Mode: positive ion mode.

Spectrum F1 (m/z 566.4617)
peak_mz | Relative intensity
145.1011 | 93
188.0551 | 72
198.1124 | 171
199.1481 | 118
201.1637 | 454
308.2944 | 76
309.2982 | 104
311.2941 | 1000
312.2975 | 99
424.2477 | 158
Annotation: [M+NH4]+ of C30H60O8; a weak lead is CCCCCCCCCCCCCCCCCC(=O)OCCOCCOCCOCCOCCOCCO or something close to it. Class: Fatty Acyls. (p = 0.51). Observed at 9.0 min.
Chance of each structure for C30H60O8 [M+NH4]+: CCCCCCCCCCCCCCCCCC(=O)OCCOCCOCCOCCOCCOCCO, p=51%; other, p=49%
Peaks: 145.1011 C11H13+; 188.0551 C7H10NO5+; 198.1124 C10H16NO3+; 199.1481 C15H19+; 201.1637 C15H21+; 308.2944 C20H38NO+; 311.2941 C20H39O2+

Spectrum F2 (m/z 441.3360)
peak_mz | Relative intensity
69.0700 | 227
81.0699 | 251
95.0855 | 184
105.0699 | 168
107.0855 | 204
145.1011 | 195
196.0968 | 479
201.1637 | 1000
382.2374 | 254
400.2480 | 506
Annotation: C29H45O3+; most likely C29H44O3 as [M+H]+. No structure assigned. This scan alone may not settle the call. (p = 0.76). Observed at 9.2 min.
Chance of each structure for C29H44O3 [M+H]+: Vatiquinone, CC(C)=CCCC(C)=CCCC(C)=CCCC(C)(O)CCC1=C(C)C(=O)C(C)=C(C)C1=O, p=38%; 13'-hydroxy-alpha-tocotrienol, CC(=CCCC(C)=CCCC(C)=CCCC1(C)CCc2c(C)c(O)c(C)c(C)c2O1)CO, p=6%; CC(C)=CCCC(C)=CCCC(C)=CCCC1(C)CCc2c(CO)c(O)c(C)c(C)c2O1, p=5%; other, p=51%
Peaks: 69.0700 C5H9+; 81.0699 C6H9+; 95.0855 C7H11+; 105.0699 C8H9+; 107.0855 C8H11+; 145.1011 C11H13+; 201.1637 C15H21+

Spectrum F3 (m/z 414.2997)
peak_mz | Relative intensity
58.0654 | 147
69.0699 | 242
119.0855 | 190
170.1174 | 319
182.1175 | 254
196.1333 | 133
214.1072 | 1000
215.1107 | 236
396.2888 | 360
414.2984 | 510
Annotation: C26H40NO3+; most likely C26H39NO3 as [M+H]+. No structure assigned. (p = 0.96). Observed at 9.0 min.
Chance of each structure for C26H39NO3 [M+H]+: CC=C(C)C1C=CC2CC(C)CC(C)C2C1C(O)=C1C(=O)C(C(C)CC)N(C)C1=O, p=28%; Trichobotrysin E, CC=C(C)C1C(C)=CC2CCCC(C)C2C1C(O)=C1C(=O)C(C(C)CC)N(C)C1=O, p=17%; other, p=55%
Peaks: 58.0654 C3H8N+; 69.0699 C5H9+; 119.0855 C9H11+; 170.1174 C9H16NO2+; 182.1175 C10H16NO2+; 196.1333 C11H18NO2+; 396.2888 C26H38NO2+; 414.2984 precursor

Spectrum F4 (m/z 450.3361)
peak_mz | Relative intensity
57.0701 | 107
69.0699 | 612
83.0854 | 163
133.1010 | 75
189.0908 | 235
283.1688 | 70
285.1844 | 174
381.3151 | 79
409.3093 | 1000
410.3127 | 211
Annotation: Ranked ion formulas (unconfirmed): C30H44NO2+ (score 0.83, explains 90%). Assuming C30H44NO2+: fragment formulas: 409.3093 C28H41O2+, 381.3151 C27H41O+, 285.1844 C19H25O2+, 283.1688 C19H23O2+, 189.0908 C12H13O2+, 133.1010 C10H13+, 83.0854 C6H11+, 69.0699 C5H9+, 57.0701 C4H9+. Observed at 9.0 min.

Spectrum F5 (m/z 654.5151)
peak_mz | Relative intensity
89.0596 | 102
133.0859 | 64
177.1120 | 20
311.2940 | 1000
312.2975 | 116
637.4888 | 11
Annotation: Likely CCCCCCCCCCCCCCCCCC(=O)OCCOCCOCCOCCOCCOCCOCCOCCO or a close isomer (C34H68O10, [M+NH4]+). (p = 0.74). Observed at 9.0 min.
Chance of each structure for C34H68O10 [M+NH4]+: CCCCCCCCCCCCCCCCCC(=O)OCCOCCOCCOCCOCCOCCOCCOCCO, p=74%; other, p=26%
Peaks: 311.2940 C20H39O2+

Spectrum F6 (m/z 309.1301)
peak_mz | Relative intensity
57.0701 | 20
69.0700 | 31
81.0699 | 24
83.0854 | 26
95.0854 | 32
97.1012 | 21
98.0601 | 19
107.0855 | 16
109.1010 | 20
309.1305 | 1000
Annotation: C14H22NaO6+; most likely C14H22O6 as [M+Na]+. No structure assigned. (p = 0.74). Observed at 9.0 min.
Peaks: 57.0701 C4H9+; 69.0700 C5H9+; 81.0699 C6H9+; 83.0854 C6H11+; 95.0854 C7H11+; 97.1012 C7H13+; 107.0855 C8H11+; 109.1010 C8H13+; 309.1305 precursor

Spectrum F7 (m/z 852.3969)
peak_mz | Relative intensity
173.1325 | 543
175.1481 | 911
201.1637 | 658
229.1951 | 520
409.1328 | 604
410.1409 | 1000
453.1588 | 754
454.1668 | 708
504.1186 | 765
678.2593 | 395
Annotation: Small ions: 173.1325 C13H17+. Observed at 9.0 min.

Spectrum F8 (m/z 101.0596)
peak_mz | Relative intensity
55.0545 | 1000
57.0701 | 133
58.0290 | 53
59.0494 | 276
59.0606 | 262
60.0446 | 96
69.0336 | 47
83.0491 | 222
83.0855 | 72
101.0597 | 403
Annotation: Likely 5-valerolactone, O=C1CCCCO1 or a close isomer (C5H8O2, [M+H]+). (p = 0.76). Observed at 9.3 min.
Chance of each structure for C5H8O2 [M+H]+: 5-valerolactone, O=C1CCCCO1, p=28%; Gamma-Valerolactone, CC1CCC(=O)O1, p=4%; other, p=68%
Peaks: 55.0545 C4H7+; 57.0701 C4H9+; 59.0494 C3H7O+; 69.0336 C4H5O+; 83.0491 C5H7O+; 101.0597 precursor

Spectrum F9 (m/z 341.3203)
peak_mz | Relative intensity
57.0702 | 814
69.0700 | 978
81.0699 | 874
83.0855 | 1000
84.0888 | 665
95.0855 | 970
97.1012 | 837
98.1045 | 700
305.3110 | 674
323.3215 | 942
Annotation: Ion formula C25H41+; adduct and structure open. This scan alone may not settle the call. (p = 0.94). Observed at 9.2 min.
Peaks: 57.0702 C4H9+; 69.0700 C5H9+; 81.0699 C6H9+; 83.0855 C6H11+; 95.0855 C7H11+; 97.1012 C7H13+

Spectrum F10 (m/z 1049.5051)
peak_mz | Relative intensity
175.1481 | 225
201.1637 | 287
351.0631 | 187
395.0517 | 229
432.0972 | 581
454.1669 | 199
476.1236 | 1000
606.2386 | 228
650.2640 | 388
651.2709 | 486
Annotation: No confident match or formula. Observed at 9.1 min.

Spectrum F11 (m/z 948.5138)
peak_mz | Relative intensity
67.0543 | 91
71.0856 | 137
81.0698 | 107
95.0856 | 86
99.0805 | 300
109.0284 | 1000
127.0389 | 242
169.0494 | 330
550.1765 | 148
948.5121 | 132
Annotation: Tentative composition C46H78NO19+. (p = 0.60). Observed at 8.9 min.
Peaks: 67.0543 C5H7+; 71.0856 C5H11+; 81.0698 C6H9+; 95.0856 C7H11+; 99.0805 C6H11O+; 109.0284 C6H5O2+; 127.0389 C6H7O3+; 169.0494 C8H9O4+; 550.1765 C22H32NO15+; 948.5121 precursor

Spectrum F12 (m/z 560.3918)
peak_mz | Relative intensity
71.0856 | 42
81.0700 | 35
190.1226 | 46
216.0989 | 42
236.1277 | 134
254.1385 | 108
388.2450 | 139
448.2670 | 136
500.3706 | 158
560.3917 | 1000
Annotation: C31H55NNaO6+; most likely C31H55NO6 as [M+Na]+. No structure assigned. This scan alone may not settle the call. (p = 0.79). Observed at 9.2 min.
Peaks: 71.0856 C5H11+; 81.0700 C6H9+; 190.1226 C12H16NO+; 216.0989 C11H15NNaO2+; 236.1277 C13H18NO3+; 254.1385 C13H20NO4+; 388.2450 C21H35NNaO4+; 448.2670 C23H39NNaO6+; 500.3706 C29H51NNaO4+; 560.3917 precursor

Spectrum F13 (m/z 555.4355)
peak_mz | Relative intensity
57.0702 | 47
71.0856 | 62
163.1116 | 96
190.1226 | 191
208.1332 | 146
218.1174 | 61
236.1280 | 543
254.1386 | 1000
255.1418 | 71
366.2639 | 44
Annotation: Tentative composition C31H59N2O6+. (p = 0.57). Observed at 9.2 min.
Peaks: 57.0702 C4H9+; 71.0856 C5H11+; 163.1116 C11H15O+; 190.1226 C12H16NO+; 208.1332 C12H18NO2+; 218.1174 C13H16NO2+; 236.1280 C13H18NO3+; 254.1386 C13H20NO4+; 366.2639 C21H36NO4+

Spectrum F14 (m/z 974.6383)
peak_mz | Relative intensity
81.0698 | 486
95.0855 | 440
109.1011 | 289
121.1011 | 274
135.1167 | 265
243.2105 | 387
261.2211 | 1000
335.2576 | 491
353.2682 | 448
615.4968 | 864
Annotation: Small ions: 135.1167 C10H15+, 121.1011 C9H13+, 109.1011 C8H13+, 95.0855 C7H11+, 81.0698 C6H9+. Observed at 9.0 min.

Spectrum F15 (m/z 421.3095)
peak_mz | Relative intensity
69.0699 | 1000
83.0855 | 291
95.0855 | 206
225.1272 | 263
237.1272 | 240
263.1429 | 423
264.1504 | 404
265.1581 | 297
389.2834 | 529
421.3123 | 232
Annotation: Tentative composition C29H41O2+. (p = 0.56). Observed at 9.1 min.
Peaks: 69.0699 C5H9+; 83.0855 C6H11+; 95.0855 C7H11+; 225.1272 C16H17O+; 237.1272 C17H17O+; 263.1429 C19H19O+; 264.1504 C19H20O+•; 265.1581 C19H21O+; 389.2834 C28H37O+; 421.3123 precursor

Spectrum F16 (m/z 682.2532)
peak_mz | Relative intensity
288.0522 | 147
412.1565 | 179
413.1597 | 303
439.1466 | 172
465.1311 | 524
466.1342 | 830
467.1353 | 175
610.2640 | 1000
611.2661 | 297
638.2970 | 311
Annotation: Unknown. Observed at 9.2 min.

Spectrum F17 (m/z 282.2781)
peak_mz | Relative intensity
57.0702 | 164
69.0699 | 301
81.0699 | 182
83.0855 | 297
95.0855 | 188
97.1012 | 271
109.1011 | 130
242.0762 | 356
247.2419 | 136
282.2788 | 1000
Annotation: Ion formula C18H36NO+; adduct and structure open. (p = 0.99). Observed at 9.1 min.
Peaks: 57.0702 C4H9+; 69.0699 C5H9+; 81.0699 C6H9+; 83.0855 C6H11+; 95.0855 C7H11+; 97.1012 C7H13+; 109.1011 C8H13+; 247.2419 C18H31+; 282.2788 precursor

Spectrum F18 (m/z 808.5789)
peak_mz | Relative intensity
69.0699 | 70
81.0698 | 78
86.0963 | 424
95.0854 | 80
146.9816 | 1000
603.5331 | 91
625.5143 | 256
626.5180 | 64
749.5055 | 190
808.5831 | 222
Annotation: C44H84NNaO8P+; most likely C44H84NO8P as [M+Na]+. No structure assigned. (p = 0.82). Observed at 9.0 min.
Peaks: 69.0699 C5H9+; 81.0698 C6H9+; 86.0963 C5H12N+; 95.0854 C7H11+; 146.9816 C2H5NaO4P+; 808.5831 precursor

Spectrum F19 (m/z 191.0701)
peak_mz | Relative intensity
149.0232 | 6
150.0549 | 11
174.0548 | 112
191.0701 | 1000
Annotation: Likely calcium adduct ion: CaC5H15N2O3+. This scan alone may not settle the call. (p = 0.73). Observed at 9.1 min.

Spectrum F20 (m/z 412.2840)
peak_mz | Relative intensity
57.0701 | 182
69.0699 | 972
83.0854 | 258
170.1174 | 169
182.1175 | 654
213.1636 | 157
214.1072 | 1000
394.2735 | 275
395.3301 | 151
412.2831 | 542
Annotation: C26H38NO3+; most likely C26H37NO3 as [M+H]+. No structure assigned. (p = 0.78). Observed at 9.0 min.
Peaks: 57.0701 C4H9+; 69.0699 C5H9+; 83.0854 C6H11+; 170.1174 C9H16NO2+; 182.1175 C10H16NO2+; 213.1636 C16H21+; 394.2735 C26H36NO2+; 412.2831 precursor

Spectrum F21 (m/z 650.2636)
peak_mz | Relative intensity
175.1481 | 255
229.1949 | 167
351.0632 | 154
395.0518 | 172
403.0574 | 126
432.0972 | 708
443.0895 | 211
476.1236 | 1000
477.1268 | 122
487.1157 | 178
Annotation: Unknown. Observed at 9.1 min.

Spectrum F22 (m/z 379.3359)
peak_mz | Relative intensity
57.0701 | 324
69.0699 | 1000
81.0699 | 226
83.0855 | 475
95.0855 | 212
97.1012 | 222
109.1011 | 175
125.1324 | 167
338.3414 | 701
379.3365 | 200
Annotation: Ion formula C28H43+; adduct and structure open. This scan alone may not settle the call. (p = 0.97). Observed at 9.2 min.
Chance of each structure: Ergosterol, CC(C)C(C)C=CC(C)C1CCC2C3=CC=C4CC(O)CCC4(C)C3CCC21C as [M+H-H2O]+, p=23%; CC(C)C(C)C=CC(C)C1CCC2C3C(O)C=C4CC(O)CCC4(C)C3CCC12C as [M+H-2H2O]+, p=7%; CC1=C(C=CC2=CCCC3(C)C2CCC3C(C)C=CC(C)C(C)C)CC(O)CC1 as [M+H-H2O]+, p=4%; ergosta-7,22-diene-3beta,6beta-diol, CC(C)C(C)C=CC(C)C1CCC2C3=CC(O)C4CC(O)CCC4(C)C3CCC21C as [M+H-2H2O]+, p=3%; other, p=63%
Peaks: 57.0701 C4H9+; 69.0699 C5H9+; 81.0699 C6H9+; 83.0855 C6H11+; 95.0855 C7H11+; 97.1012 C7H13+; 109.1011 C8H13+; 125.1324 C9H17+; 379.3365 precursor

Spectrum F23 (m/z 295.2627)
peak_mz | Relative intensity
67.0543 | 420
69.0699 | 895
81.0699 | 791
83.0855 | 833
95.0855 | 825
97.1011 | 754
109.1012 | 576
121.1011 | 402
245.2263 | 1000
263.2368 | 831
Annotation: Tentatively the lipid FA 18:1;O methyl ester (C19H36O3, [M+H-H2O]+). (p = 0.66). Observed at 9.1 min.
Peaks: 67.0543 C5H7+; 69.0699 C5H9+; 81.0699 C6H9+; 83.0855 C6H11+; 95.0855 C7H11+; 97.1011 C7H13+; 109.1012 C8H13+; 121.1011 C9H13+; 245.2263 C18H29+; 263.2368 C18H31O+

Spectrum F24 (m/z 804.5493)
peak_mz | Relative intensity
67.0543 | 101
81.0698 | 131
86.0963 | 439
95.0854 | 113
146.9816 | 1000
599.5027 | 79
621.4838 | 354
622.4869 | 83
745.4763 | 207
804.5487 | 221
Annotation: Tentatively the lipid PC 36:4 (C44H80NO8P, [M+Na]+). (p = 0.60). Observed at 9.0 min.
Peaks: 67.0543 C5H7+; 81.0698 C6H9+; 86.0963 C5H12N+; 95.0854 C7H11+; 146.9816 C2H5NaO4P+; 745.4763 C41H71NaO8P+; 804.5487 precursor

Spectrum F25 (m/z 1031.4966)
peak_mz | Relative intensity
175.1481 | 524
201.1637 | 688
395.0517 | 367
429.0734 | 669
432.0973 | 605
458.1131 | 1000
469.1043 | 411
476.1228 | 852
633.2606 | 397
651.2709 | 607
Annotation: No annotation. Observed at 9.1 min.

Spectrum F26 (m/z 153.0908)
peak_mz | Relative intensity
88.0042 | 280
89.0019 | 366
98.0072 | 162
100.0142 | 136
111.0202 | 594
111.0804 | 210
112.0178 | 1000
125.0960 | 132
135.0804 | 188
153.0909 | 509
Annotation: Ion formula C9H13O2+; adduct and structure open. This scan alone may not settle the call. Some main peaks are unassigned, so the spectrum may be mixed. Observed at 8.9 min.

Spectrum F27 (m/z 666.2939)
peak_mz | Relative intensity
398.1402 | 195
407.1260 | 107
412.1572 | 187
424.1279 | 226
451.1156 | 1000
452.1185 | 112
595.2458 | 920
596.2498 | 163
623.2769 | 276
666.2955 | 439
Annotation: No confident match or formula. Observed at 9.0 min.

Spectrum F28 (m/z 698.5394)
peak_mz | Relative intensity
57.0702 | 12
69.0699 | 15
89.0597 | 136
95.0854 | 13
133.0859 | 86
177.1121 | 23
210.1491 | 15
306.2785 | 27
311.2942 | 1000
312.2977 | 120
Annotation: Likely CCCCCCCCCCCCCCCCCC(=O)OCCOCCOCCOCCOCCOCCOCCOCCOCCO or a close isomer (C36H72O11, [M+NH4]+). (p = 0.74). Observed at 8.9 min.
Chance of each structure for C36H72O11 [M+NH4]+: CCCCCCCCCCCCCCCCCC(=O)OCCOCCOCCOCCOCCOCCOCCOCCOCCO, p=74%; other, p=26%
Peaks: 89.0597 C4H9O2+; 133.0859 C6H13O3+; 311.2942 C20H39O2+

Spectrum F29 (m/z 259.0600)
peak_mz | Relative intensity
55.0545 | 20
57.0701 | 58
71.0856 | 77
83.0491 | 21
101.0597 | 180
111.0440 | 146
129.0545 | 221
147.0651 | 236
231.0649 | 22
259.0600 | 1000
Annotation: Tentative composition C14H11O5+. Observed at 9.2 min.

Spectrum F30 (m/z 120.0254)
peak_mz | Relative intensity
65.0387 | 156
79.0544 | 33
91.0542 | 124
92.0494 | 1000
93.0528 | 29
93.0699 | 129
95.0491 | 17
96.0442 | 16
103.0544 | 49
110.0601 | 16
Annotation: Unknown. Observed at 9.2 min.

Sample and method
Organism or sample type: Alternaria
Mass spectrometer: Q Exactive
Study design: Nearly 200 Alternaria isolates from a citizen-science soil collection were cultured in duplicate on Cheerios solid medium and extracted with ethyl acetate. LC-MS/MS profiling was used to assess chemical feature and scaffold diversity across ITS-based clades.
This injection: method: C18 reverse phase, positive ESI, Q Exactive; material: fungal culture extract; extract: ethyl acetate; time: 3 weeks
Dataset: Chemical and Genetic Fungal Diversity
Repository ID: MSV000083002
